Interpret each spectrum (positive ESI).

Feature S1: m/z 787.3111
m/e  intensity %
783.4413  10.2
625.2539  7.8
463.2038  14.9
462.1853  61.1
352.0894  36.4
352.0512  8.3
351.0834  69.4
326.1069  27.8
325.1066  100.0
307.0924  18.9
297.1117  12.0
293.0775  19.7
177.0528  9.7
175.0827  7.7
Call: C42H47N2O13+; most likely C42H46N2O13 as [M+H]+. No structure assigned. (p = 0.83). RT 3.1 min.
Assigned peaks: 293.0775 = C13H13N2O6+; 297.1117 = C18H17O4+; 307.0924 = C14H15N2O6+; 325.1066 = C19H17O5+; 326.1069 = C11H20NO10+; 351.0834 = C15H15N2O8+; 352.0512 = C11H14NO12+; 462.1853 = C19H30N2O11+•; 463.2038 = C30H27N2O3+; 625.2539 = C36H37N2O8+ (C6H10O5 lost)

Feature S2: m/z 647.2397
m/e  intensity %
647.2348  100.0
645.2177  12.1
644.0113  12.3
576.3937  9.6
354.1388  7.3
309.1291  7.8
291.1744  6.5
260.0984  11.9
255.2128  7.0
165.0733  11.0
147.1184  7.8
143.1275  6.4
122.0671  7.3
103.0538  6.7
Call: Ion formula probably C36H36N2NaO8+. Another ion of the same compound would help confirm this. (p = 0.88). RT 3.2 min.
Assigned peaks: 103.0538 = C8H7+; 291.1744 = C21H23O+; 309.1291 = C11H21N2O8+; 647.2348 = C36H36N2NaO8+ precursor

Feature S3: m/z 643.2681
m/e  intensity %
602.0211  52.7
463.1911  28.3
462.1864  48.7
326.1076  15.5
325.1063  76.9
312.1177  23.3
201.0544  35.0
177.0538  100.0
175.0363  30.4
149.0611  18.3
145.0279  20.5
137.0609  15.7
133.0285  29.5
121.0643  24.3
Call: Tentatively Cannabisin E, COc1cc(C(O)C(Oc2ccc(C=CC(=O)NCCc3ccc(O)cc3)cc2OC)C(=O)NCCc2ccc(O)cc2)ccc1O or a related isomer (C36H38N2O9, [M+H]+). (p = 0.52). RT 3.3 min.
Assigned peaks: 121.0643 = C8H9O+; 133.0285 = C8H5O2+; 145.0279 = C9H5O2+; 177.0538 = C10H9O3+; 201.0544 = C12H9O3+; 325.1063 = C19H17O5+; 462.1864 = C34H24NO+ (C2H15NO8 lost); 463.1911 = C31H27O4+ (C5H12N2O5 lost)
Candidates for C36H38N2O9 [M+H]+, with the chance of each: Cannabisin E, COc1cc(C(O)C(Oc2ccc(C=CC(=O)NCCc3ccc(O)cc3)cc2OC)C(=O)NCCc2ccc(O)cc2)ccc1O: 0.49; COc1cc(C=CC(=O)NCCc2ccc(O)cc2)cc(OC(C(=O)NCCc2ccc(O)cc2)C(O)c2ccc(O)c(OC)c2)c1: 0.11; something else: 0.40

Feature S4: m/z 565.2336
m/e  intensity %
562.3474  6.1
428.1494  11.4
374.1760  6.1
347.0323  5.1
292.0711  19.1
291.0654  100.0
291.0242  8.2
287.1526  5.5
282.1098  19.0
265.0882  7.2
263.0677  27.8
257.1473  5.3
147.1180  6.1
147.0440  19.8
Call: Tentatively O=C(C=Cc1ccc2c(c1)C(C(=O)NCCc1ccc(O)cc1)C(c1ccc(O)cc1)O2)NCCc1ccc(O)cc1 or a related isomer (C34H32N2O6, [M+H]+). (p = 0.52). RT 3.6 min.
Assigned peaks: 147.0440 = C9H7O2+; 282.1098 = C14H18O6+•; 291.0654 = C18H11O4+; 374.1760 = C24H24NO3+ (C10H9NO3 lost); 428.1494 = C26H22NO5+ (C8H11NO lost)
Candidates for C34H32N2O6 [M+H]+, with the chance of each: O=C(C=Cc1ccc2c(c1)C(C(=O)NCCc1ccc(O)cc1)C(c1ccc(O)cc1)O2)NCCc1ccc(O)cc1: 0.39; something else: 0.61

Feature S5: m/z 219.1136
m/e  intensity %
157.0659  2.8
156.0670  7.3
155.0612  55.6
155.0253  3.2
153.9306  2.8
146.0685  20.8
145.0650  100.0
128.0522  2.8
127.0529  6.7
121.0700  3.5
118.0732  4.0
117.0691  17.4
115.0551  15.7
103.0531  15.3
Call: [M+NH4]+ of C12H11NO2; best candidate, uncertain: CNC(=O)Oc1cccc2ccccc12. Another ion of the same compound would help confirm this. (p = 0.59). RT 3.7 min.
Assigned peaks: 115.0551 = C9H7+ (C3H8N2O2 lost); 117.0691 = C9H9+ (C3H6N2O2 lost); 145.0650 = C10H9O+ (C2H6N2O lost); 155.0612 = C10H7N2+ (C2H8O2 lost)

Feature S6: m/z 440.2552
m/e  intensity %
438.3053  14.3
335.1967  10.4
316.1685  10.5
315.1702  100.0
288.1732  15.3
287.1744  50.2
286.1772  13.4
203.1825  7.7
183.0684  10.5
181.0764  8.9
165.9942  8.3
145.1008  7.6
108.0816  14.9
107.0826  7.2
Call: Low-mass fragments fit 145.1008 C11H13+, 108.0816 C7H10N+. RT 4.3 min.

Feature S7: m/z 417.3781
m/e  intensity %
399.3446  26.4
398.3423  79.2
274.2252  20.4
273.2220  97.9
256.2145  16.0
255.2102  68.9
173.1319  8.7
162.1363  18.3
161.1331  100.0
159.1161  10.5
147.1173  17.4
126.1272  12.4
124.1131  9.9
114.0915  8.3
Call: Low-mass fragments fit 173.1319 C13H17+, 161.1331 C12H17+, 159.1161 C12H15+, 147.1173 C11H15+, 126.1272 C8H16N+, 114.0915 C6H12NO+. RT 4.5 min.

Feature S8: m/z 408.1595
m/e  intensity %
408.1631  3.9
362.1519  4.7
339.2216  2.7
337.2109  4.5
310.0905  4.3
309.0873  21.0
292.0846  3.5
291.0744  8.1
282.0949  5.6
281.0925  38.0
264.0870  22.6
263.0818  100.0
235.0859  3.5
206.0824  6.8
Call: Ion formula probably C22H22N3O5+. A better scan would help confirm this. (p = 0.72). RT 4.5 min.
Assigned peaks: 263.0818 = C16H11N2O2+ (C6H11NO3 lost); 281.0925 = C16H13N2O3+ (C6H9NO2 lost); 309.0873 = C17H13N2O4+ (C5H9NO lost)
Candidates for C22H21N3O5 [M+H]+, with the chance of each: CC(C)C(NC(=O)c1cc2c([nH]c3ccccc32)c(-c2ccc(CO)o2)n1)C(=O)O (in silico): 0.14; something else: 0.86

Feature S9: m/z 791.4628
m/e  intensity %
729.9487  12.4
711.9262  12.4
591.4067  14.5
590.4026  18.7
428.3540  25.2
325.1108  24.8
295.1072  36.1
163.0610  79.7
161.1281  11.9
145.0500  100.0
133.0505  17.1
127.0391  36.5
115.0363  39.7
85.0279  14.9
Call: Ion formula probably C43H67O13+. (p = 0.55). RT 4.6 min.
Assigned peaks: 85.0279 = C4H5O2+; 127.0391 = C6H7O3+; 133.0505 = C5H9O4+; 145.0500 = C6H9O4+; 163.0610 = C6H11O5+; 591.4067 = C38H55O5+

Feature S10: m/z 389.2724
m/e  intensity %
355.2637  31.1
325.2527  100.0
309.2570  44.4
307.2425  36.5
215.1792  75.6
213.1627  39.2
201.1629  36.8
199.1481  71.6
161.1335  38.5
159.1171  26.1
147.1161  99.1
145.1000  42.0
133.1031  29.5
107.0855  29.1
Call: Tentatively 3,12-Diketocholanic acid, CC(CCC(=O)O)C1CCC2C3CCC4CC(=O)CCC4(C)C3CC(=O)C12C or a related isomer (C24H36O4, [M+H]+). Likely class: Steroids and steroid derivatives. (p = 0.52). RT 5.6 min.
Assigned peaks: 107.0855 = C8H11+; 147.1161 = C11H15+; 159.1171 = C12H15+; 199.1481 = C15H19+ (C9H18O4 lost); 201.1629 = C15H21+ (C9H16O4 lost); 213.1627 = C16H21+ (C8H16O4 lost); 215.1792 = C16H23+ (C8H14O4 lost); 307.2425 = C23H31+ (CH6O4 lost); 309.2570 = C23H33+ (CH4O4 lost); 325.2527 = C23H33O+ (CH2O2 + H2O lost)
Candidates for C24H36O4 [M+H]+, with the chance of each: 3,12-Diketocholanic acid, CC(CCC(=O)O)C1CCC2C3CCC4CC(=O)CCC4(C)C3CC(=O)C12C: 0.39; 7,12-Dioxo-5beta-cholan-24-oic acid, CC(CCC(=O)O)C1CCC2C3C(=O)CC4CCCCC4(C)C3CC(=O)C12C: 0.03; something else: 0.58

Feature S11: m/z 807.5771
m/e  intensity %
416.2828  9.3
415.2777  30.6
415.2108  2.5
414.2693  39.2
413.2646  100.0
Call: Composition C48H80NaO8+; not identified further. A better scan would help confirm this. (p = 0.98). RT 6.1 min.
Assigned peaks: 413.2646 = C24H38NaO4+
Candidates for C24H40O4 [2M+Na]+, with the chance of each: Deoxycholic acid, CC(CCC(=O)O)C1CCC2C3CCC4CC(O)CCC4(C)C3CC(O)C12C: 0.30; ChenoDeoxyCholic acid, CC(CCC(=O)O)C1CCC2C3C(O)CC4CC(O)CCC4(C)C3CCC12C: 0.11; something else: 0.59

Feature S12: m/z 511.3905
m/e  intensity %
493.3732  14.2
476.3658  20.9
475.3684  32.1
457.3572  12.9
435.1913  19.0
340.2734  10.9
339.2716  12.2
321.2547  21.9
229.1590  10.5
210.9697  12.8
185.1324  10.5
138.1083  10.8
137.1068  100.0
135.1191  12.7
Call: C32H51N2O3+; most likely C32H50N2O3 as [M+H]+. No structure assigned. (p = 0.74). RT 6.2 min.
Assigned peaks: 137.1068 = C8H13N2+; 185.1324 = C14H17+; 229.1590 = C16H21O+; 321.2547 = C19H33N2O2+ (C13H18O lost); 457.3572 = C32H45N2+ (3 H2O lost); 475.3684 = C32H47N2O+ (2 H2O lost)

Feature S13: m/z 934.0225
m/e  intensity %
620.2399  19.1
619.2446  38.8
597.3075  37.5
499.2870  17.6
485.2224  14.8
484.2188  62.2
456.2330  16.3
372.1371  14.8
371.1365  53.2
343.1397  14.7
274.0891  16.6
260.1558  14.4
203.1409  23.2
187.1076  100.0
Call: Not annotated. RT 6.4 min.

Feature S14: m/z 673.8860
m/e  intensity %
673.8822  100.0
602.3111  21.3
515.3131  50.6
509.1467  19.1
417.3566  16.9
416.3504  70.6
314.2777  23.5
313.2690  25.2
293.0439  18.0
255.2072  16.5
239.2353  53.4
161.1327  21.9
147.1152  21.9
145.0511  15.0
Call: Low-mass fragments fit 161.1327 C12H17+. RT 6.6 min.

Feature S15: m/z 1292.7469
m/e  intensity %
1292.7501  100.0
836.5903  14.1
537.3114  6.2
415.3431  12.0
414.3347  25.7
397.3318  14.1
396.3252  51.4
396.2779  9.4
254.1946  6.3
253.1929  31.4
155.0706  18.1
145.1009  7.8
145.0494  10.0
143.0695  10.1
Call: Low-mass fragments fit 155.0706 C8H11O3+, 145.1009 C11H13+. RT 6.8 min.

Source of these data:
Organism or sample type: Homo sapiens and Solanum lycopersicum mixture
Mass spectrometer: maXis
Sample metadata: serum percent: 0; extract: 70/30 methanol/water, SPE Oasis HLB; material: mixture of human serum (NIST SRM 1950), human fecal extracts and tomato seedling extract
Dataset: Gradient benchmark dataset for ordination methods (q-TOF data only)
